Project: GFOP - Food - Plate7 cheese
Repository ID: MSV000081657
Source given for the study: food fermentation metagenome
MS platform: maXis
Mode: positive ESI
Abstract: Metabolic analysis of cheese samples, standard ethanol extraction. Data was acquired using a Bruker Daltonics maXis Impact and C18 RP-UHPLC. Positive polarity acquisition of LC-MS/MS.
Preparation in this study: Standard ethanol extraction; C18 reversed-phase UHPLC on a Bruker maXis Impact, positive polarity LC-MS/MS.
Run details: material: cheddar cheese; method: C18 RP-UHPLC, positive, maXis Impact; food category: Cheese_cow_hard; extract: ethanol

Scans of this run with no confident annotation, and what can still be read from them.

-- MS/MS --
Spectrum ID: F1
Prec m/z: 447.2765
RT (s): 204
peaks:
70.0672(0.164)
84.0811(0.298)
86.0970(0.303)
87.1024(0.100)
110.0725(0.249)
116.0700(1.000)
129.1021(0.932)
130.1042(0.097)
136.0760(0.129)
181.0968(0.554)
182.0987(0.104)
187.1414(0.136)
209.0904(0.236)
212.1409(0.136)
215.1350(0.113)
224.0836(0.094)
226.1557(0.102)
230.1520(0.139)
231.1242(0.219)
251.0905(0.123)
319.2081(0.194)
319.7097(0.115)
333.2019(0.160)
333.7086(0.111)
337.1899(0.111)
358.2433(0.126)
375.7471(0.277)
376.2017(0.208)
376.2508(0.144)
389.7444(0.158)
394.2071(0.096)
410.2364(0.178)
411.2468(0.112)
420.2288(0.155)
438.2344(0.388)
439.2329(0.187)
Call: By mass alone: 136.0760 C8H10NO+, 129.1021 C6H13N2O+, 116.0700 C5H10NO2+, 86.0970 C5H12N+, 84.0811 C5H10N+. Often a marker: 86.0970 (leucine or isoleucine immonium), 84.0811 (lysine or pipecolate immonium); isomers are possible.

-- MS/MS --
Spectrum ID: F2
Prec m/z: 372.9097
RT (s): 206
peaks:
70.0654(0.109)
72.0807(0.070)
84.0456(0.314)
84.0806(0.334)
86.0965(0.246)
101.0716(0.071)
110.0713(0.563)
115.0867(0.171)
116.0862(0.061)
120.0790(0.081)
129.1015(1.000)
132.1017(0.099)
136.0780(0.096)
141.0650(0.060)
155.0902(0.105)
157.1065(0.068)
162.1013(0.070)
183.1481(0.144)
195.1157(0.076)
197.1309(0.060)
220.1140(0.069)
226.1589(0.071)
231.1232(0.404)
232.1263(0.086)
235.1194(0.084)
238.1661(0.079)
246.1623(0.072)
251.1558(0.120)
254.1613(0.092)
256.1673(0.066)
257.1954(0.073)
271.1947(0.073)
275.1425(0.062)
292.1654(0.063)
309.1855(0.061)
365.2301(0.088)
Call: By mass alone: 162.1013 C9H12N3+, 141.0650 C6H9N2O2+, 115.0867 C5H11N2O+, 101.0716 C4H9N2O+, 86.0965 C5H12N+, 84.0806 C5H10N+, 72.0807 C4H10N+, 70.0654 C4H8N+. Often a marker: 86.0965 (leucine or isoleucine immonium), 84.0806 (lysine or pipecolate immonium); isomers are possible.

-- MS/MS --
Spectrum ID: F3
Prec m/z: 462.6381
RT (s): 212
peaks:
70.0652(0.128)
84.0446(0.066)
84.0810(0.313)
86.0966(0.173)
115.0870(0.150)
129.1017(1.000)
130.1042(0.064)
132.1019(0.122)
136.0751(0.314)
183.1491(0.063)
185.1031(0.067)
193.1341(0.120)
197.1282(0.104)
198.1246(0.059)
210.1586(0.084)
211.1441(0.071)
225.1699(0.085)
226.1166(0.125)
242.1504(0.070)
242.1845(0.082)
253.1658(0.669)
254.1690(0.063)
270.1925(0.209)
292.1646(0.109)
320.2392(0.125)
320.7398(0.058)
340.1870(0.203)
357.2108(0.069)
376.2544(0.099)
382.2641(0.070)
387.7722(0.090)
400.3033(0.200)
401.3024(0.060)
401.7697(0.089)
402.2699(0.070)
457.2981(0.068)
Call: By mass alone: 132.1019 C6H14NO2+, 115.0870 C5H11N2O+, 86.0966 C5H12N+, 84.0810 C5H10N+, 84.0446 C4H6NO+, 70.0652 C4H8N+. Often a marker: 86.0966 (leucine or isoleucine immonium), 84.0810 (lysine or pipecolate immonium); isomers are possible.

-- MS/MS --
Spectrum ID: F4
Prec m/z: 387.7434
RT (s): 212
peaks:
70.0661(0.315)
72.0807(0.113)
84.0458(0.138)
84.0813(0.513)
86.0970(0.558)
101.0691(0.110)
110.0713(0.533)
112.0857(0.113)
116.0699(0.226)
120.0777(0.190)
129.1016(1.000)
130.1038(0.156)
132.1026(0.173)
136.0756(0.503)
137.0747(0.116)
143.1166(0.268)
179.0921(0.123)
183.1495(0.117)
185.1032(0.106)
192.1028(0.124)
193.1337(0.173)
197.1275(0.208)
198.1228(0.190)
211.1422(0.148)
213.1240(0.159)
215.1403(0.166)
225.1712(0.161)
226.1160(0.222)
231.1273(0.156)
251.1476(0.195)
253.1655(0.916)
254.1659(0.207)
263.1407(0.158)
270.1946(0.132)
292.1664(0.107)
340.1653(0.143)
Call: By mass alone: 136.0756 C8H10NO+, 116.0699 C5H10NO2+, 86.0970 C5H12N+, 84.0813 C5H10N+, 72.0807 C4H10N+. Often a marker: 136.0756 (tyrosine immonium), 86.0970 (leucine or isoleucine immonium), 84.0813 (lysine or pipecolate immonium); isomers are possible.

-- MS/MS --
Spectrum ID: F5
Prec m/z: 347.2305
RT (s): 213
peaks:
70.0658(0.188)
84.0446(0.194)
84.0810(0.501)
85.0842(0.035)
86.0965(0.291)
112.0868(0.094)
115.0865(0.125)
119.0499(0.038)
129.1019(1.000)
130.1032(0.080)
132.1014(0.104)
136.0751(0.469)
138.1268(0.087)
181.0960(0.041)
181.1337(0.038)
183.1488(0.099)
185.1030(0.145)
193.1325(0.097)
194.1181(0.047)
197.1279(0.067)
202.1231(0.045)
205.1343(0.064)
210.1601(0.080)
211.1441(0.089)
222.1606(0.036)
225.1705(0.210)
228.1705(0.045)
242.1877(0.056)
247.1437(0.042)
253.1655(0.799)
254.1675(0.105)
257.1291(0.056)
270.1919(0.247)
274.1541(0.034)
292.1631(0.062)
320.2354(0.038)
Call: By mass alone: 138.1268 C9H16N+, 115.0865 C5H11N2O+, 86.0965 C5H12N+, 84.0810 C5H10N+, 84.0446 C4H6NO+, 70.0658 C4H8N+. Often a marker: 86.0965 (leucine or isoleucine immonium), 84.0810 (lysine or pipecolate immonium), 84.0446 (glutamate or glutamine fragment); isomers are possible. Candidate ion formulas, none certain: C20H31N2O3+ (score 0.18, explains 90%).

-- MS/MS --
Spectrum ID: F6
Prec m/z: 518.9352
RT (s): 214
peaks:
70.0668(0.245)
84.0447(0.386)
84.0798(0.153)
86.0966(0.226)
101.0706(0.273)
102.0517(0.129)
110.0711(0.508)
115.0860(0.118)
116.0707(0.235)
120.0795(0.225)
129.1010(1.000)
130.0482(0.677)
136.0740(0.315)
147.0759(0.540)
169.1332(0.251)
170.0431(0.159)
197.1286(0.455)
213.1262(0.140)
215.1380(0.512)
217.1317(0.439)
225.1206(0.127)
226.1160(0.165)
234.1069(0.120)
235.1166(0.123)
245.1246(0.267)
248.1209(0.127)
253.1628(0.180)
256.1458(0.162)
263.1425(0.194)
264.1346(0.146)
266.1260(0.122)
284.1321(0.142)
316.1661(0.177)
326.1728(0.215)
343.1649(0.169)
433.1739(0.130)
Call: By mass alone: 147.0759 C5H11N2O3+, 116.0707 C5H10NO2+, 115.0860 C5H11N2O+, 101.0706 C4H9N2O+, 86.0966 C5H12N+, 84.0798 C5H10N+, 84.0447 C4H6NO+. Often a marker: 86.0966 (leucine or isoleucine immonium), 84.0798 (lysine or pipecolate immonium), 84.0447 (glutamate or glutamine fragment); isomers are possible.

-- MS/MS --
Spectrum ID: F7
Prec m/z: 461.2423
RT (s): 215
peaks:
70.0666(0.163)
84.0437(0.094) <C4H6NO+>
84.0803(0.205) <C5H10N+>
86.0958(0.156) <C5H12N+>
101.0716(0.081) <C4H9N2O+>
115.0863(0.129) <C5H11N2O+>
116.0709(0.080) <C5H10NO2+>
129.1013(1.000) <C6H13N2O+>
132.1007(0.068) <C6H14NO2+>
136.0751(0.321) <C8H10NO+>
157.0973(0.264) <C7H13N2O2+>
183.1500(0.094)
185.1026(0.081) <C7H13N4O2+>
193.1313(0.092)
197.1277(0.115) <C10H17N2O2+>
198.1238(0.098) <C9H16N3O2+>
205.0985(0.147)
210.1593(0.079) <C11H20N3O+>
225.1728(0.111)
226.1185(0.097) <C10H16N3O3+>
229.1546(0.563) <C11H21N2O3+>
230.1557(0.080)
242.1497(0.067) <C11H20N3O3+>
242.1872(0.078)
243.1362(0.095) <C16H19O2+>
247.1431(0.073) <C14H19N2O2+>
253.1652(0.583)
254.1721(0.096)
256.1653(0.067) <C12H22N3O3+>
270.1919(0.255)
292.1677(0.132) <C12H26N3O3S+>
320.2364(0.105) <C15H34N3O2S+>
340.1854(0.131) <C16H26N3O5+>
387.7713(0.073)
391.2346(0.079)
400.3033(0.197)
Call: C20H37N4O6S+; most likely C20H36N4O6S as [M+H]+. No structure assigned. A better scan would help confirm this. Confidence 0.92.
Chance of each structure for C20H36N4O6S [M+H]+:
- 0.10 CCC(C)C(NC(=O)C1CCCN1C(=O)C(CCSC)NC(=O)C(N)C(C)O)C(=O)O (in silico)
- 0.05 CSCCC(NC(=O)C(N)C(C)O)C(=O)N1CCCC1C(=O)NC(CC(C)C)C(=O)O (in silico)
- 0.85 something else

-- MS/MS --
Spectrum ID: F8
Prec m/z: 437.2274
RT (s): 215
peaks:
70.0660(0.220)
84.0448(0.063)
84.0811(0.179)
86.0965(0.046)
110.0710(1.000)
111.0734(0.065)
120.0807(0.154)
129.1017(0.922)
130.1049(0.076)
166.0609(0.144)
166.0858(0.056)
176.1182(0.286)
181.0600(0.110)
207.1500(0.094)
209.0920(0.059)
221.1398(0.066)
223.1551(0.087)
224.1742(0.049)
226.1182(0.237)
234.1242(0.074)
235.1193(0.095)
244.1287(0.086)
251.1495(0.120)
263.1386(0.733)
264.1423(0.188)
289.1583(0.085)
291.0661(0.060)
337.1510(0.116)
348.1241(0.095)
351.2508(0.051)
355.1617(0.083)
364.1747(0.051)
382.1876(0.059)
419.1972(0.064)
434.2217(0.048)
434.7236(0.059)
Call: By mass alone: 120.0807 C8H10N+, 84.0811 C5H10N+, 84.0448 C4H6NO+. Often a marker: 120.0807 (phenylalanine immonium), 84.0811 (lysine or pipecolate immonium); isomers are possible.

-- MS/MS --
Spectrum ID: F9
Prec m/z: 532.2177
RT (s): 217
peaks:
116.0701(0.028)
129.1017(0.054)
181.0490(0.054) <C9H9O4+>
221.1028(0.029)
225.0752(0.247) <C11H13O5+>
226.0784(0.028)
231.0641(0.121) <C13H11O4+>
249.0977(0.036)
265.0852(0.032)
275.0547(0.188) <C14H11O6+>
275.0890(0.040)
276.0586(0.031)
286.0475(0.028)
293.0797(0.023)
297.1116(0.037)
304.0575(0.083)
305.0633(0.023)
319.0809(0.749) <C16H15O7+>
320.0842(0.137)
321.0867(0.023)
323.0896(0.025)
325.1058(0.065) <C19H17O5+>
342.1090(0.052)
351.0859(0.059)
357.1337(0.037)
369.0958(0.031)
383.1122(0.061) <C21H19O7+>
411.1074(0.126)
412.1116(0.032)
429.1182(0.036)
473.1443(1.000) <C24H25O10+ (C3H9N lost)>
474.1469(0.263)
475.1501(0.052)
532.2170(0.159) <C27H34NO10+ precursor>
Call: C27H34NO10+; most likely C27H34NO10 as [M]+. No structure assigned. Confidence 0.80.
Chance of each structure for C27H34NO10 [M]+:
- 0.12 COc1cc(C2c3c(cc(OC)c(O)c3OC)C=C(C(=O)O)C2C(=O)OCC[N+](C)(C)C)cc(OC)c1O (in silico)
- 0.88 something else

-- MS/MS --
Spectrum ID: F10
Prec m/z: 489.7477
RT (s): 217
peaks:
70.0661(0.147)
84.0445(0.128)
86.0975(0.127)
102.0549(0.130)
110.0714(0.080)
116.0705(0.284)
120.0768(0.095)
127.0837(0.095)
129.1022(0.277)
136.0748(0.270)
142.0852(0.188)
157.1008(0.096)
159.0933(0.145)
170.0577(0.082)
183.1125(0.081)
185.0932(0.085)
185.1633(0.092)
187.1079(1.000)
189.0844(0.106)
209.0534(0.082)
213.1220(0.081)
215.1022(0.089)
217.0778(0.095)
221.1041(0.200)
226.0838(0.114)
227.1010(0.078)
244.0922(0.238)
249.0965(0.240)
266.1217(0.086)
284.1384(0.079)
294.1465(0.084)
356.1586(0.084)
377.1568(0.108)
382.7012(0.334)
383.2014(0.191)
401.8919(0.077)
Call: By mass alone: 157.1008 C12H13+, 129.1022 C6H13N2O+, 116.0705 C5H10NO2+, 102.0549 C4H8NO2+, 84.0445 C4H6NO+.

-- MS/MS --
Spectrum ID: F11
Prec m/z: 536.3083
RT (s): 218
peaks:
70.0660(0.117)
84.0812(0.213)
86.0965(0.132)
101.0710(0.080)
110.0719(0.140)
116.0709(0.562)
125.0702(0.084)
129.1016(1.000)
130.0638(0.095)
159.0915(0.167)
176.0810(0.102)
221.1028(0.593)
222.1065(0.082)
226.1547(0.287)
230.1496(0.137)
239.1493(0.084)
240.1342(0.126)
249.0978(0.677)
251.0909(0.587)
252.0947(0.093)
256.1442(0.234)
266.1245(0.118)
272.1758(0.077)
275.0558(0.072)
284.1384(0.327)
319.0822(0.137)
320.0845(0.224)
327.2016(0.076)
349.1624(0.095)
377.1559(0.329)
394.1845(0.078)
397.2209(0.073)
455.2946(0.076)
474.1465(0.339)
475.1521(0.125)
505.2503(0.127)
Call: By mass alone: 116.0709 C5H10NO2+, 101.0710 C4H9N2O+, 86.0965 C5H12N+, 84.0812 C5H10N+. Often a marker: 84.0812 (lysine or pipecolate immonium); isomers are possible.

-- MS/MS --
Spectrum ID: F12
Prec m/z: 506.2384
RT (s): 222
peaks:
70.0671(0.026)
86.0971(0.039)
103.0519(0.023)
116.0705(0.033)
120.0797(0.177) <C8H10N+>
129.1021(0.060)
133.0596(0.033)
147.0447(0.023)
175.0377(0.083) <C10H7O3+>
177.0520(0.039)
199.1077(0.054)
207.0650(0.214) <C11H11O4+>
213.1238(0.022)
227.1008(0.069)
234.1135(0.032)
240.1331(0.026)
251.0907(1.000) <C13H15O5+>
252.0937(0.193)
301.0808(0.020)
317.0544(0.021)
319.0958(0.030)
382.8759(0.040)
383.2122(0.035)
447.1649(0.024)
506.2372(0.027) <C26H36NO9+ precursor>
Call: Tentative composition C26H36NO9+. Confidence 0.53.

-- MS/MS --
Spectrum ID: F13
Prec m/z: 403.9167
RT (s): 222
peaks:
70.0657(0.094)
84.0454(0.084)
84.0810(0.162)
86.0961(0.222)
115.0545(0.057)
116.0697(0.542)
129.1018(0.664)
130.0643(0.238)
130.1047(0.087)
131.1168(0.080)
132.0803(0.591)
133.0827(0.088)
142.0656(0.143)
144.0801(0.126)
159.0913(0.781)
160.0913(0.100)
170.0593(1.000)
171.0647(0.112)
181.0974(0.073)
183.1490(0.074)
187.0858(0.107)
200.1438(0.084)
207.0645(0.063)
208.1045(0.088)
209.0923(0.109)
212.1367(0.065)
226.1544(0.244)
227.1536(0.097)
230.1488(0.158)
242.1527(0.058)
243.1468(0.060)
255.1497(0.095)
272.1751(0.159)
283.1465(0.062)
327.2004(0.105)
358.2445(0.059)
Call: By mass alone: 159.0913 C10H11N2+, 144.0801 C10H10N+, 142.0656 C10H8N+, 132.0803 C9H10N+, 130.0643 C9H8N+, 116.0697 C5H10NO2+, 115.0545 C9H7+, 86.0961 C5H12N+, 84.0810 C5H10N+, 70.0657 C4H8N+. Often a marker: 159.0913 (tryptophan immonium), 130.0643 (indole methylene), 86.0961 (leucine or isoleucine immonium); isomers are possible.

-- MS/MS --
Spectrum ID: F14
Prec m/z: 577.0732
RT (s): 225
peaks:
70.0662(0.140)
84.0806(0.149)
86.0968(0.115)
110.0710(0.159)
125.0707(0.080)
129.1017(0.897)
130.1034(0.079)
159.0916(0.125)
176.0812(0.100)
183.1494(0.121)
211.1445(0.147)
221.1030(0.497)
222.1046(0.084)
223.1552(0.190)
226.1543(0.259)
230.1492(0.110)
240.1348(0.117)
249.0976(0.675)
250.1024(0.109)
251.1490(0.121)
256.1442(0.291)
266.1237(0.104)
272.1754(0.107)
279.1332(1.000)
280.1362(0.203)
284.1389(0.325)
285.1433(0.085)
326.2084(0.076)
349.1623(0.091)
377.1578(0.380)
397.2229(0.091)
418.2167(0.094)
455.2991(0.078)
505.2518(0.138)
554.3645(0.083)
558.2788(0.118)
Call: By mass alone: 86.0968 C5H12N+, 84.0806 C5H10N+.

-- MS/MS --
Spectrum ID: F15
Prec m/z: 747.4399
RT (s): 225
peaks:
129.1025(0.105) <C6H13N2O+>
136.0741(0.025)
197.1296(0.028)
198.1226(0.052) <C9H16N3O2+>
226.1183(0.304) <C10H16N3O3+>
227.1241(0.031)
242.1487(0.038)
243.1356(0.056)
244.1347(0.025)
256.1642(0.066) <C12H22N3O3+>
260.1608(0.092)
292.1653(0.126) <C15H22N3O3+>
293.1721(0.022)
325.1912(0.020)
340.1873(0.072)
357.2120(1.000)
358.2147(0.194)
359.2193(0.035)
373.2206(0.027)
391.2332(0.123)
392.2359(0.039)
456.2852(0.105) <C26H38N3O4+>
457.2838(0.024)
616.3381(0.023)
747.4387(0.330) <C36H59N8O9+ precursor>
Call: [M+H]+ of C36H58N8O9; a weak lead is CC(C)CC(NC(=O)C(CCC(N)=O)NC(=O)C1CCCN1C(=O)C(NC(=O)C(CCCCN)NC(=O)C(N)Cc1ccc(O)cc1)C(C)C)C(=O)O or something close to it. Confidence 0.52.
Chance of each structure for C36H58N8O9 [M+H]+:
- 0.21 CC(C)CC(NC(=O)C(CCC(N)=O)NC(=O)C1CCCN1C(=O)C(NC(=O)C(CCCCN)NC(=O)C(N)Cc1ccc(O)cc1)C(C)C)C(=O)O
- 0.79 something else

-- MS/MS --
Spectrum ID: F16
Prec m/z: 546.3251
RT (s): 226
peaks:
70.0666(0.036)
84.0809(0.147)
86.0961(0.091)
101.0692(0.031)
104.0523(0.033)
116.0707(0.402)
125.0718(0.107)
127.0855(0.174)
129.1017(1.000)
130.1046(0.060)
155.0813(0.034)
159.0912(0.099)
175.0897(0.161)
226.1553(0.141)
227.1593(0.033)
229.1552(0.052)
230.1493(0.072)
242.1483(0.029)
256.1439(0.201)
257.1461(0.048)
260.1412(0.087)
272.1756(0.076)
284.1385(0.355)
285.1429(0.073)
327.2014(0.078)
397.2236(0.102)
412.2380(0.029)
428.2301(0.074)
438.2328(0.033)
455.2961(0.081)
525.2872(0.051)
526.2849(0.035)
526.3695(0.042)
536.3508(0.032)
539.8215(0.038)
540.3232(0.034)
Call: By mass alone: 159.0912 C10H11N2+, 116.0707 C5H10NO2+, 86.0961 C5H12N+, 84.0809 C5H10N+.
